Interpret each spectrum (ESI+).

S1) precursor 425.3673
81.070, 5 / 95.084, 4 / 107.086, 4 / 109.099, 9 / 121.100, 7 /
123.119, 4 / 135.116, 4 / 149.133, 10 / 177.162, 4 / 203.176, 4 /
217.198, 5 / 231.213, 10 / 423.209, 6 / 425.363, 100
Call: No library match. Formula: undetermined. By mass alone: 149.133 C11H17+, 135.116 C10H15+, 107.086 C8H11+, 81.070 C6H9+. Retention time: 692 s.

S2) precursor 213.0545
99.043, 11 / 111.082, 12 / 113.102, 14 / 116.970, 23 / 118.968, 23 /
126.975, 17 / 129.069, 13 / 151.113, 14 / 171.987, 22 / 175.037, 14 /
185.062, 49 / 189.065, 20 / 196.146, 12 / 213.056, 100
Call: Tentative composition C13H9O3+. A better scan would help confirm this. Retention time: 697 s.

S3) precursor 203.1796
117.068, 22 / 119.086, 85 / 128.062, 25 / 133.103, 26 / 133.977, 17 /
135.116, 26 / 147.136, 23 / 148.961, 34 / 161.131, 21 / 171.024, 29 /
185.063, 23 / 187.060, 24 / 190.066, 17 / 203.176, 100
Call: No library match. Formula: undetermined. Losses from the precursor: C3H6 to 161.131, C5H8 to 135.116. By mass alone: 119.086 C9H11+. Retention time: 680 s.

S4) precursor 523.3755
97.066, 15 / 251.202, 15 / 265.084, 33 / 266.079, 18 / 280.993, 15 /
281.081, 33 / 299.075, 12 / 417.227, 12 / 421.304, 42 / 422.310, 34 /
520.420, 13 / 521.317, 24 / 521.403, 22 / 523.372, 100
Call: Tentative composition C32H52NaO4+. A better scan would help confirm this. Retention time: 685 s.

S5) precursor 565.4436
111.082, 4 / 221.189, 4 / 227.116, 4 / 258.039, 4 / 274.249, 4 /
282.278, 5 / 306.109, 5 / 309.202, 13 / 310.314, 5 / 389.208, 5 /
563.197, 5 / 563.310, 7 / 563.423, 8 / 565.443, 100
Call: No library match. Formula: undetermined. Retention time: 684 s.

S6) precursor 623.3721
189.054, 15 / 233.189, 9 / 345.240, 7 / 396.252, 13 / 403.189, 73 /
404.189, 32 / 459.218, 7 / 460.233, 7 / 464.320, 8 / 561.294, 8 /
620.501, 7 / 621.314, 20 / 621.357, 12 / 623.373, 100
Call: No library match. Formula: undetermined. Retention time: 696 s.

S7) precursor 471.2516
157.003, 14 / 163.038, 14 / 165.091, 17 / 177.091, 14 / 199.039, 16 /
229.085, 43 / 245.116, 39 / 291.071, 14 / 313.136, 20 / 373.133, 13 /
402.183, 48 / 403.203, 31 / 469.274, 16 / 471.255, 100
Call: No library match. Formula: undetermined. Retention time: 669 s.

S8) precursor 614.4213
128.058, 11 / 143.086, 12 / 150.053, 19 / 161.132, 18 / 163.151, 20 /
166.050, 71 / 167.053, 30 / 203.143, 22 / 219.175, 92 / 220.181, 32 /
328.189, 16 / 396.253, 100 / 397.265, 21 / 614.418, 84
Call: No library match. Formula: undetermined. By mass alone: 161.132 C12H17+, 143.086 C11H11+. Retention time: 669 s.

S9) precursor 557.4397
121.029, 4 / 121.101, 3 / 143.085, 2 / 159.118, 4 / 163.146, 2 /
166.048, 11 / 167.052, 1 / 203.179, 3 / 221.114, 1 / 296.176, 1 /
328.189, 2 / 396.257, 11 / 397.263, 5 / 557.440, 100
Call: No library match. Formula: undetermined. By mass alone: 143.085 C11H11+, 121.101 C9H13+. Retention time: 687 s.

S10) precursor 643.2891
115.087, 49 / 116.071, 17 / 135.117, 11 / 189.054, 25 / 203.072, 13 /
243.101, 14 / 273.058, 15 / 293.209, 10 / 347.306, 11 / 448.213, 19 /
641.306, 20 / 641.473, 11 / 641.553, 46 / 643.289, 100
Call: Ion C37H40N4NaO5+, likely [M+Na]+ of C37H40N4O5; structure open. Another ion of the same compound would help confirm this. (p = 0.70). Retention time: 674 s.
Peaks:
- 115.087 = C5H11N2O+
- 116.071 = C5H10NO2+
- 135.117 = C10H15+
- 189.054 = C11H9O3+
- 203.072 = C15H9N+•
- 243.101 = C15H15O3+
- 273.058 = C10H10N4NaO4+
- 448.213 = C27H30NO5+
- 643.289 = precursor

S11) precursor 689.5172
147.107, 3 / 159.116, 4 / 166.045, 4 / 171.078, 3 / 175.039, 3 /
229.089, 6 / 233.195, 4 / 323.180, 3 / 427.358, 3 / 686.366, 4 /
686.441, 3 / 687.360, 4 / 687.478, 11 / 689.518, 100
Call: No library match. Formula: undetermined. By mass alone: 159.116 C12H15+. Retention time: 683 s.

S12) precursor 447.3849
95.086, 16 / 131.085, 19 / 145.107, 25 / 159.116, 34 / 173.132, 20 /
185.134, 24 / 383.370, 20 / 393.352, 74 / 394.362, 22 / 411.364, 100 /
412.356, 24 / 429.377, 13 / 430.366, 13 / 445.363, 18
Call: The ion is C29H51O3+. A better scan would help confirm this. (p = 0.91). Retention time: 701 s.
Peaks:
- 95.086 = C7H11+
- 131.085 = C10H11+
- 159.116 = C12H15+
- 173.132 = C13H17+
- 393.352 = C29H45+ (loss of 3 H2O)
- 411.364 = C29H47O+ (loss of 2 H2O)
Ranked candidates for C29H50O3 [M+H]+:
- 3,7,16-Trihydroxystigmast-5-ene, CCC(CCC(C)C1C(O)CC2C3C(O)C=C4CC(O)CCC4(C)C3CCC21C)C(C)C: 0.17
- CCC(CCC(C)C1CCC2C3CC(=O)C4(O)CC(O)CCC4(C)C3CCC12C)C(C)C: 0.03
- CC(CCC(C)C1C(O)CC2C3CCC4CC(O)CCC4(C)C3CC(O)C21C)C1CC1C: 0.03
- other: 0.77

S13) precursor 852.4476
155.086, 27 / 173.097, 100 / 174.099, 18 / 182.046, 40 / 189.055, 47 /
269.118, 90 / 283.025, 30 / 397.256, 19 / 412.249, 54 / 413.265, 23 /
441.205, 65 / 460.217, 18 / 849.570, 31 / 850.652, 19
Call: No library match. Formula: undetermined. By mass alone: 155.086 C12H11+. Retention time: 699 s.

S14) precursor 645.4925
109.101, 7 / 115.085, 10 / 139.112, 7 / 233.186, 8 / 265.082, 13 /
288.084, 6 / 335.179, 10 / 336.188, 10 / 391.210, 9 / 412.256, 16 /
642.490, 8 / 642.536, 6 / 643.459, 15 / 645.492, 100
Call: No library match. Formula: undetermined. By mass alone: 139.112 C9H15O+, 109.101 C8H13+. Retention time: 685 s.

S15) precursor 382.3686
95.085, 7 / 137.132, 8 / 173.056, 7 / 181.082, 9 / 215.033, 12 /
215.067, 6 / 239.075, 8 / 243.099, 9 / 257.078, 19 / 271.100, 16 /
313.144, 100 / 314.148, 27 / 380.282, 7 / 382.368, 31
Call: Tentative composition C24H48NO2+. Some main peaks are unassigned, so the spectrum may be mixed. Retention time: 684 s.

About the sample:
Organism or sample type: Citrus sinensis
Acquired on: maXis 4G
Preparation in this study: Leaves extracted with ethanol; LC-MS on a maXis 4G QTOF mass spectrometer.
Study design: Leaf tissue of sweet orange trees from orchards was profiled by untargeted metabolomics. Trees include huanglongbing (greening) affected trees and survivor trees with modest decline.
Material: leaf
Method: maXis 4G LC-MS
Extract: ethanol
Data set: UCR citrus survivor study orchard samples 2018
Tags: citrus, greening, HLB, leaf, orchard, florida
